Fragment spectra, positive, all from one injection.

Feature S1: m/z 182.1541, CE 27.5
58.0297	58	C2H4NO+
67.0551	43	C5H7+
69.0707	97	C5H9+
81.0706	35	C6H9+
107.0860	30	C8H11+
109.1016	67	C8H13+
133.1014	37	C10H13+
135.1168	27	C10H15+
138.1278	27	C9H16N+
182.1541	100	C11H20NO+ precursor
-> Ion C11H20NO+, likely [M+H]+ of C11H19NO; structure open.

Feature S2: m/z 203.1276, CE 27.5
55.0551	61	C4H7+
79.0548	54	C6H7+
91.0547	100	C7H7+
97.1017	53	C7H13+
105.0702	63	C8H9+
117.0700	51	C9H9+
125.0962	43	C8H13O+
128.0623	47
143.0856	57
171.0807	43
-> Ion C10H19O4+, likely [M+H]+ of C10H18O4; structure open.

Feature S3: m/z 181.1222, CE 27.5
55.0551	29	C4H7+
56.9656	29
93.0704	35	C7H9+
98.9758	56
107.0860	33	C8H11+
111.0444	58	C6H7O2+
116.9862	77
125.0599	40	C7H9O2+
134.9966	100
181.1223	40	C11H17O2+ precursor
-> Ion C11H17O2+, likely [M+H]+ of C11H16O2; structure open.
Structure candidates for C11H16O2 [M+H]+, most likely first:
- Dihydroactinidiolide, CC1(C)CCCC2(C)OC(=O)C=C12, p=0.09
- 4-(4-methylpent-3-enyl)-2,3-dihydropyran-6-one, CC(C)=CCCC1=CC(=O)OCC1, p=0.07
- 3-hexyl-5-methylidenefuran-2-one, C=C1C=C(CCCCCC)C(=O)O1, p=0.05
- not listed, p=0.79

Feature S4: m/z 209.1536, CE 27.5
91.0548	75	C7H7+
93.0704	47	C7H9+
95.0496	58	C6H7O+
106.0417	82	C7H6O+•
107.0859	39	C8H11+
121.0650	93	C8H9O+
149.0598	100
177.0546	52
191.1431	51	C13H19O+
209.1532	52	C13H21O2+ precursor
-> Ion C13H21O2+, likely [M+H]+ of C13H20O2; structure open.
Structure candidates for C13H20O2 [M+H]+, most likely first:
- CC(=O)C=CC12OC1(C)CCCC2(C)C, p=0.07
- hydroxy-beta-ionone, CC(=O)C=CC1=C(C)CC(O)CC1(C)C, p=0.06
- not listed, p=0.87

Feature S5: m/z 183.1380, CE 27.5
67.0550	31	C5H7+
81.0705	52	C6H9+
95.0497	34	C6H7O+
98.9846	61
105.0338	32
121.1012	22	C9H13+
123.1170	38	C9H15+
141.0698	100
147.1169	37	C11H15+
155.0855	49
-> The ion is C11H19O2+.

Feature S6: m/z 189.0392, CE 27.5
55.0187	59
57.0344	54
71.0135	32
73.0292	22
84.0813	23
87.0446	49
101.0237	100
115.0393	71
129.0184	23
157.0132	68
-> Precursor loses CH4O to 157.0132, C2H4O2 to 129.0184, C2H2O3 to 115.0393. Small ions: 157.0132 C6H5O5+, 129.0184 C5H5O4+, 115.0393 C5H7O3+, 101.0237 C4H5O3+, 87.0446 C4H7O2+.

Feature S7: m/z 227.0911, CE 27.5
65.0394	11	C5H5+
73.0291	36	C3H5O2+
95.0497	12	C6H7O+
123.0442	9	C7H7O2+
140.0468	56	C7H8O3+•
155.0702	45	C8H11O3+
171.0652	9	C8H11O4+
181.0494	100	C9H9O4+
209.0807	18	C11H13O4+
227.0910	10	C11H15O5+ precursor
-> [M+H]+ of C11H14O5; best candidate, uncertain: COc1cc(C(=O)CCO)cc(OC)c1O.
Structure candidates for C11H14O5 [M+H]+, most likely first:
- COc1cc(C(=O)CCO)cc(OC)c1O, p=0.67
- not listed, p=0.33

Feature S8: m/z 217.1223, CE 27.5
55.0551	48	C4H7+
79.0549	30	C6H7+
81.0706	53	C6H9+
83.0498	68	C5H7O+
111.0444	64	C6H7O2+
121.0650	69	C8H9O+
155.0703	100
157.1012	31	C12H13+
173.0811	40
217.1231	30	C14H17O2+ precursor
-> The ion is C14H17O2+.

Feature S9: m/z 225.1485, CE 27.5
71.0499	45	C4H7O+
85.0290	32	C4H5O2+
99.0445	100	C5H7O2+
107.0859	52	C8H11+
109.0652	28	C7H9O+
121.1014	34	C9H13+
123.0807	27	C8H11O+
123.1170	25	C9H15+
167.1067	24	C10H15O2+
183.1378	26	C11H19O2+
-> Ion C13H21O3+, likely [M+H]+ of C13H20O3; structure open.

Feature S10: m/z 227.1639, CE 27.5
55.0551	11	C4H7+
67.0550	24	C5H7+
69.0706	9	C5H9+
71.0499	100	C4H7O+
79.0549	14	C6H7+
81.0706	33	C6H9+
93.0704	17	C7H9+
95.0861	16	C7H11+
135.1169	10	C10H15+
159.1169	8	C12H15+
-> Tentatively the lipid FA 12:2;O methyl ester (C13H22O3, [M+H]+).

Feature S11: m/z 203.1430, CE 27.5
91.0547	15	C7H7+
105.0702	11	C8H9+
117.0702	8	C9H9+
119.0858	7	C9H11+
128.0622	24	C10H8+•
143.0856	28	C11H11+
171.0804	36
173.0599	7
185.0962	7
203.1430	100	C14H19O+ precursor
-> The ion is C14H19O+.

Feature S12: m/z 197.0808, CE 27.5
67.0551	5	C5H7+
73.0291	18	C3H5O2+
91.0547	5	C7H7+
95.0496	4	C6H7O+
125.0599	13	C7H9O2+
137.0597	4	C8H9O2+
141.0548	5	C7H9O3+
150.9689	5
151.0390	100	C8H7O3+
179.0702	15	C10H11O3+
-> [M+H]+ of C10H12O4; best candidate, uncertain: beta-Hydroxypropiovanillone, COc1cc(C(=O)CCO)ccc1O. Class: Organooxygen compounds.
Structure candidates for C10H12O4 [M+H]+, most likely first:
- beta-Hydroxypropiovanillone, COc1cc(C(=O)CCO)ccc1O, p=0.59
- not listed, p=0.41

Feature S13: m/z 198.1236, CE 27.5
60.0816	23	C3H10N+ protonated trimethylamine
68.0502	8	C4H6N+
95.0608	100	C5H7N2+
154.1338	18	C8H16N3+
198.1240	3	C9H16N3O2+ precursor
-> [M+H]+ of C9H15N3O2, probably Hercynine, C[N+](C)(C)C(Cc1cnc[nH]1)C(=O)[O-].
Structure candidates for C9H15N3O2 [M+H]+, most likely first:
- Hercynine, C[N+](C)(C)C(Cc1cnc[nH]1)C(=O)[O-], p=0.71
- not listed, p=0.29

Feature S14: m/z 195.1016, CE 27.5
79.0550	93	C6H7+
81.0705	54	C6H9+
91.0548	67	C7H7+
93.0704	90	C7H9+
107.0495	76	C7H7O+
107.0860	65	C8H11+
121.1014	89	C9H13+
149.0597	60	C9H9O2+
149.0961	100	C10H13O+
153.0546	87	C8H9O3+
-> Ion C11H15O3+, likely [M+H]+ of C11H14O3; structure open.

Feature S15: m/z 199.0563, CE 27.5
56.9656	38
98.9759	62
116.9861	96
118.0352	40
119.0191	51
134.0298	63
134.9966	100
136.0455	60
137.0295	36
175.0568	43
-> Unassigned.

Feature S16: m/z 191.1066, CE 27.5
79.0549	17	C6H7+
91.0548	11	C7H7+
105.0703	8	C8H9+
107.0495	9	C7H7O+
107.0860	11	C8H11+
121.1013	8	C9H13+
133.1014	8	C10H13+
135.0441	100	C8H7O2+
135.0803	9	C9H11O+
191.1066	29	C12H15O2+ precursor
-> Best ion formula, uncertain: C12H15O2+. This spectrum alone may not be enough to confirm it.

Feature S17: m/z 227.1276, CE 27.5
55.0551	48	C4H7+
79.0549	43	C6H7+
81.0705	44	C6H9+
93.0704	60	C7H9+
95.0861	54	C7H11+
107.0859	40	C8H11+
135.1169	44	C10H15+
163.1120	62	C11H15O+
167.0700	56	C9H11O3+
227.1279	100	C12H19O4+ precursor
-> Ion C12H19O4+, likely [M+H]+ of C12H18O4; structure open.

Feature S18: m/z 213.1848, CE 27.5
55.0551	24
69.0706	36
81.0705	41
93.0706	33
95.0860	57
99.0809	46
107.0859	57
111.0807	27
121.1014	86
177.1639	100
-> Precursor loses 2 H2O to 177.1639. Small ions: 111.0807 C7H11O+, 99.0809 C6H11O+, 95.0860 C7H11+.

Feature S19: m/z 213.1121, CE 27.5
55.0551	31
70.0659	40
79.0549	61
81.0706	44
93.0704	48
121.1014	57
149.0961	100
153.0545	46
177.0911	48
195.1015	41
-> Precursor loses H2O to 195.1015, 2 H2O to 177.0911, CH2O2 + H2O to 149.0961, C5H8O4 to 81.0706. Small ions: 153.0545 C8H9O3+, 149.0961 C10H13O+, 121.1014 C9H13+, 93.0704 C7H9+.

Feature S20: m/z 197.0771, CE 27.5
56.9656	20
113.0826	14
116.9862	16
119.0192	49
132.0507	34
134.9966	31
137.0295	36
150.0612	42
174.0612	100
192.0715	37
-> Small ions: 113.0826 C4H9N4+.

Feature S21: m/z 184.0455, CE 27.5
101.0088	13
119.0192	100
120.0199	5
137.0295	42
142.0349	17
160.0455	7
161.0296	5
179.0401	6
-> Likely magnesium adduct ion: MgC6H10NO4+.

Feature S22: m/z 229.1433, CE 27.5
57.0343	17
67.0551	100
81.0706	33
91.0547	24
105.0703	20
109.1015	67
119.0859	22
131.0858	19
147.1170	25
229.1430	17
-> Small ions: 109.1015 C8H13+.

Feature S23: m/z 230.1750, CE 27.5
67.0550	6	C5H7+
70.0659	17	C4H8N+
72.0816	13	C4H10N+
81.0706	6	C6H9+
82.0658	6	C5H8N+
95.0860	11	C7H11+
96.0813	6	C6H10N+
194.1540	37	C12H20NO+
212.1645	63	C12H22NO2+
230.1750	100	C12H24NO3+ precursor
-> Ion C12H24NO3+, likely [M+H]+ of C12H23NO3; structure open.

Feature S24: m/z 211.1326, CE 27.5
67.0550	56	C5H7+
79.0549	38	C6H7+
81.0705	100	C6H9+
91.0547	76	C7H7+
93.0704	30	C7H9+
105.0702	59	C8H9+
119.0858	50	C9H11+
133.1012	51	C10H13+
147.1167	77	C11H15+
175.1115	28	C12H15O+
-> Tentatively the lipid FA 12:2;O2 (C12H20O4, [M+H-H2O]+).

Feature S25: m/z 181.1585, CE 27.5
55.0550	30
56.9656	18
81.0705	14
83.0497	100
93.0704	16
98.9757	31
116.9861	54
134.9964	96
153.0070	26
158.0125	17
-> The ion is C12H21O+. Some main peaks are unassigned, so the spectrum may be mixed.

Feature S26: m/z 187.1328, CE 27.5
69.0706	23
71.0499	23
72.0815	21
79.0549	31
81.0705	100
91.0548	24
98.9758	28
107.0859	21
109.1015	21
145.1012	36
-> Small ions: 109.1015 C8H13+, 81.0705 C6H9+.

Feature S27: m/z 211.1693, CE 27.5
55.0551	24	C4H7+
67.0551	38	C5H7+
69.0706	18	C5H9+
81.0705	37	C6H9+
95.0860	43	C7H11+
107.0860	27	C8H11+
109.1015	100	C8H13+
119.0858	28
133.1012	23	C10H13+
135.1169	68	C10H15+
-> Ion C13H23O2+, likely [M+H]+ of C13H22O2; structure open.

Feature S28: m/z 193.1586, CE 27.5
67.0550	75	C5H7+
95.0861	50	C7H11+
99.0809	51	C6H11O+
105.0703	70	C8H9+
109.1015	100	C8H13+
119.0858	39	C9H11+
133.0650	46
133.1012	46	C10H13+
137.0962	80	C9H13O+
193.1593	59	C13H21O+ precursor
-> Ion C13H21O+, likely [M+H]+ of C13H20O; structure open.
Structure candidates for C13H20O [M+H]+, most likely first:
- pseudoionone, CC(=O)C=CC=C(C)CCC=C(C)C, p=0.15
- Damascone, CC=CC(=O)C1=C(C)CCCC1(C)C, p=0.03
- 6,10-dimethylundeca-1,2,9-trien-4-one, C=C=CC(=O)CC(C)CCC=C(C)C, p=0.03
- not listed, p=0.79

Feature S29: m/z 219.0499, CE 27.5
61.0293	29	C2H5O2+
71.0135	50	C3H3O2+
75.0448	71	C3H7O2+
87.0446	27	C4H7O2+
103.0394	73	C4H7O3+
121.1015	23
133.1014	21
146.0602	32
159.0289	95	C6H7O5+
203.1430	100
-> Ion C8H11O7+, likely [M+H]+ of C8H10O7; structure open.

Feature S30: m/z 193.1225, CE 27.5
56.9657	40
67.0551	52	C5H7+
79.0551	30	C6H7+
81.0342	100	C5H5O+
81.0706	42	C6H9+
91.0549	50	C7H7+
95.0497	50	C6H7O+
105.0703	62	C8H9+
119.0859	32	C9H11+
133.1014	31	C10H13+
-> Best ion formula, uncertain: C12H17O2+. This spectrum alone may not be enough to confirm it.

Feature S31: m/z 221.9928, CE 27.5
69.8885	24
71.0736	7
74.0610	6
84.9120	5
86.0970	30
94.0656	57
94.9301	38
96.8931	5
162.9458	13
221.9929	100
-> No confident match or formula.

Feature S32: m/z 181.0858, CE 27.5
79.0549	35	C6H7+
91.0547	44	C7H7+
93.0704	49	C7H9+
121.1014	52
134.9965	43
136.0757	64
148.0519	34	C9H8O2+•
163.0390	100
163.1117	46
181.0859	73	C10H13O3+ precursor
-> The ion is C10H13O3+.

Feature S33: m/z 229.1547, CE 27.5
58.0659	9	C3H8N+
60.0816	9	C3H10N+
70.0659	52	C4H8N+
96.0812	3	C6H10N+
114.0553	6	C5H8NO2+
114.0918	3	C6H12NO+
124.0759	5	C7H10NO+
142.0862	43	C7H12NO2+
170.0813	2	C8H12NO3+
229.1545	100	C11H21N2O3+ precursor
-> [M]+ of C11H21N2O3; best candidate, uncertain: Tmap, CC(C(=O)N1CCCC1C(=O)[O-])[N+](C)(C)C.
Structure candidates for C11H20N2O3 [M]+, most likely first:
- Tmap, CC(C(=O)N1CCCC1C(=O)[O-])[N+](C)(C)C, p=0.69
- not listed, p=0.31

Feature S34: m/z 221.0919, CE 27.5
94.0658	5	C6H8N+
130.0653	60	C9H8N+
132.0445	41	C8H6NO+
134.0600	5	C8H8NO+
157.0762	23	C10H9N2+
158.0601	75	C10H8NO+
162.0549	8	C9H8NO2+
175.0868	100	C10H11N2O+
204.0654	10	C11H10NO3+
221.0935	15	C11H13N2O3+ precursor
-> [M+H]+ of C11H12N2O3; best candidate, uncertain: Oxindolylalanine, NC(CC1C(=O)Nc2ccccc21)C(=O)O.
Structure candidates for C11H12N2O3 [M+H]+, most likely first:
- Oxindolylalanine, NC(CC1C(=O)Nc2ccccc21)C(=O)O, p=0.62
- O=C(O)C1CC2c3ccccc3NOC2N1, p=0.04
- 2-(3-amino-2-oxo-3,4-dihydro-1H-quinolin-4-yl)acetic acid, NC1C(=O)Nc2ccccc2C1CC(=O)O, p=0.04
- O=C(O)C1CC2(O)c3ccccc3NC2N1, p=0.03
- not listed, p=0.27

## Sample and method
Study organism: Morus alba
Acquired on: Q Exactive
Study: Reference metabolome of Morus alba, several tissues, redundant spectra removed
